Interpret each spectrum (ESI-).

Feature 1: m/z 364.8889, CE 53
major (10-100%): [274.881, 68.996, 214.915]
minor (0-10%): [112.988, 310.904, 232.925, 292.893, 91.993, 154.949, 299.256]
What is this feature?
Likely inorganic or metal-containing ion. Estimated probability 0.80. tR 9.2 min.

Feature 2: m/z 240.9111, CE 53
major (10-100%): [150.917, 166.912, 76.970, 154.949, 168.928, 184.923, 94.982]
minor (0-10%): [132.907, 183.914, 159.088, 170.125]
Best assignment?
Likely inorganic or metal-containing ion. Estimated probability 0.80. tR 9.2 min.

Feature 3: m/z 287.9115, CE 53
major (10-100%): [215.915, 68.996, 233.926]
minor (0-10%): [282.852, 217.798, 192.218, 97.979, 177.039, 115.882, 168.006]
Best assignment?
Likely inorganic or metal-containing ion. Estimated probability 0.80. tR 9.2 min.

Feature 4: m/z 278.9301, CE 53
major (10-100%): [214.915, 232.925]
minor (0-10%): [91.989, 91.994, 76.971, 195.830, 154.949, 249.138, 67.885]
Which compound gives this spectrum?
Likely inorganic or metal-containing ion. Estimated probability 0.80. tR 9.2 min.

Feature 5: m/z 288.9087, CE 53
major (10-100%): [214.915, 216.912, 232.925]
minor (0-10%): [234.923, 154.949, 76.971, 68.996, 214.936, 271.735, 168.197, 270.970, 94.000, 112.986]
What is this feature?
Likely inorganic or metal-containing ion. Estimated probability 0.80. tR 9.3 min.

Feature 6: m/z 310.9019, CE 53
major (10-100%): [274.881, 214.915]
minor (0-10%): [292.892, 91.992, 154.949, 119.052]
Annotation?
Likely inorganic or metal-containing ion. Estimated probability 0.80. tR 9.3 min.

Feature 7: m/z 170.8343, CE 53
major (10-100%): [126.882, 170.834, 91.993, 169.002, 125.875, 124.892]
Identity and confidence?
Likely inorganic or metal-containing ion. Estimated probability 0.65. tR 9.3 min.

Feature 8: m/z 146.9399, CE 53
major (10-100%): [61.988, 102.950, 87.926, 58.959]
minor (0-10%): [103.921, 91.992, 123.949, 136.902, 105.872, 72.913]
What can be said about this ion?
Likely inorganic or metal-containing ion. Estimated probability 0.80. tR 9.3 min.

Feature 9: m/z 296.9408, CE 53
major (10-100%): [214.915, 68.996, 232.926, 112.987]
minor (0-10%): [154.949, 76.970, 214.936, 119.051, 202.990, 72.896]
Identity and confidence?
Likely inorganic or metal-containing ion. Estimated probability 0.80. The spectrum may be mixed. tR 9.6 min.

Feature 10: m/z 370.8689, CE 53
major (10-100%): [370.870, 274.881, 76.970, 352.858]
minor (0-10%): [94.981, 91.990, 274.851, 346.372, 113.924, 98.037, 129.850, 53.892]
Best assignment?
Likely inorganic or metal-containing ion. Estimated probability 0.80. tR 9.6 min.

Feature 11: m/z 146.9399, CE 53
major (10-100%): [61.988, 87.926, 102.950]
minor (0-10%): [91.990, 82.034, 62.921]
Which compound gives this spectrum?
Likely inorganic or metal-containing ion. Estimated probability 0.80. tR 9.8 min.

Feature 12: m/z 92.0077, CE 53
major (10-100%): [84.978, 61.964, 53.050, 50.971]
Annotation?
Likely inorganic or metal-containing ion. Estimated probability 0.65. tR 9.8 min.

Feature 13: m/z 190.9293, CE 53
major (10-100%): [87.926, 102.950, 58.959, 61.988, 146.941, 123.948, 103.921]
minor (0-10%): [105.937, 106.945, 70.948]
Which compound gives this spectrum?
Likely inorganic or metal-containing ion. Estimated probability 0.80. tR 9.8 min.

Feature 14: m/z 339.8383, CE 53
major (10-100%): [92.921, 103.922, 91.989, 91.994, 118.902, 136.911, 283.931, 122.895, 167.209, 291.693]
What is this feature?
Likely inorganic or metal-containing ion. Estimated probability 0.65. tR 9.8 min.

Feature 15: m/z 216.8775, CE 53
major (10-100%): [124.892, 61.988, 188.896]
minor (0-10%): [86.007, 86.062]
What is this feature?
Likely inorganic or metal-containing ion. Estimated probability 0.80. tR 9.9 min.

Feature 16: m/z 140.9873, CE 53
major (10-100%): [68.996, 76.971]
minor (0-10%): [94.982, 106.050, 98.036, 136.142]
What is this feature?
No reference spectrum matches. No formula scored well. Neutral losses: CH2O2 + H2O to 76.971. tR 10.0 min.

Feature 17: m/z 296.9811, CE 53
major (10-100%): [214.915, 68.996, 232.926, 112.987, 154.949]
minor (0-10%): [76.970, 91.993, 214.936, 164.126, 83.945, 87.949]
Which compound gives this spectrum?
Likely inorganic or metal-containing ion. Estimated probability 0.80. tR 10.0 min.

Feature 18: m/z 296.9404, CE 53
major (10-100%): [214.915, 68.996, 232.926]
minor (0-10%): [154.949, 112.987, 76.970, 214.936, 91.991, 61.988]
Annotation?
Likely inorganic or metal-containing ion. Estimated probability 0.80. The spectrum may be mixed. tR 10.0 min.

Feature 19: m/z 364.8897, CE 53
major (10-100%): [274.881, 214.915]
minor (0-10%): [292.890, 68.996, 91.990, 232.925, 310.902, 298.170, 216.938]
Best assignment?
Likely inorganic or metal-containing ion. Estimated probability 0.80. tR 10.0 min.

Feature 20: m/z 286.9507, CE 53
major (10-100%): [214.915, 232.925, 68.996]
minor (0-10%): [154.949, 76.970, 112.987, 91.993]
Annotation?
Likely inorganic or metal-containing ion. Estimated probability 0.80. The spectrum may be mixed. tR 10.0 min.

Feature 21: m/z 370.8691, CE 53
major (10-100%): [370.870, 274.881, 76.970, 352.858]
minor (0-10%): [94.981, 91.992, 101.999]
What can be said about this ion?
Likely inorganic or metal-containing ion. Estimated probability 0.80. tR 10.0 min.

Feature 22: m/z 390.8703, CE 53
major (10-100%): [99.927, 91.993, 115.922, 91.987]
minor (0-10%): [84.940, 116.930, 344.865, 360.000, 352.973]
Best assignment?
Likely inorganic or metal-containing ion. Estimated probability 0.80. tR 10.0 min.

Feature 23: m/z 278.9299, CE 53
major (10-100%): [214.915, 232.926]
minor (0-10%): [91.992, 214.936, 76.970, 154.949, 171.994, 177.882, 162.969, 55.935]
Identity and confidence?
Likely inorganic or metal-containing ion. Estimated probability 0.80. tR 10.1 min.

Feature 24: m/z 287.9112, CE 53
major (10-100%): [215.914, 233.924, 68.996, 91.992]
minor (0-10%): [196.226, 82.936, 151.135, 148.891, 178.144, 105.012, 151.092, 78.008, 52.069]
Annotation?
Likely inorganic or metal-containing ion. Estimated probability 0.80. tR 10.1 min.

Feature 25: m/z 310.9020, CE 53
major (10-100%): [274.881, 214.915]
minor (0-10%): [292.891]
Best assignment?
Likely inorganic or metal-containing ion. Estimated probability 0.80. tR 10.2 min.

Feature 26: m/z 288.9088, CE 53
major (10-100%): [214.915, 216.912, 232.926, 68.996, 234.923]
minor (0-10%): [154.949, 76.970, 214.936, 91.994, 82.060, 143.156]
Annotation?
Likely inorganic or metal-containing ion. Estimated probability 0.80. tR 10.2 min.

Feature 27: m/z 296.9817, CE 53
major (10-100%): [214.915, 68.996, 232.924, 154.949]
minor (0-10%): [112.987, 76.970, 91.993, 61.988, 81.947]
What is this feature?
Likely inorganic or metal-containing ion. Estimated probability 0.80. tR 10.4 min.

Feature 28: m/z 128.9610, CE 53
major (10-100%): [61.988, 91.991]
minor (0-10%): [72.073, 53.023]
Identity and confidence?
Likely inorganic or metal-containing ion. This scan alone may not settle the call. Estimated probability 0.77. tR 10.5 min.

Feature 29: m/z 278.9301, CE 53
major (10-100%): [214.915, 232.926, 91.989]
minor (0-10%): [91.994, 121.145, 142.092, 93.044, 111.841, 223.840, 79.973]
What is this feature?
Likely inorganic or metal-containing ion. Estimated probability 0.80. tR 10.5 min.

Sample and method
Acquired on: Thermo Q Exactive Orbitrap
Sample metadata: run type: blank
Data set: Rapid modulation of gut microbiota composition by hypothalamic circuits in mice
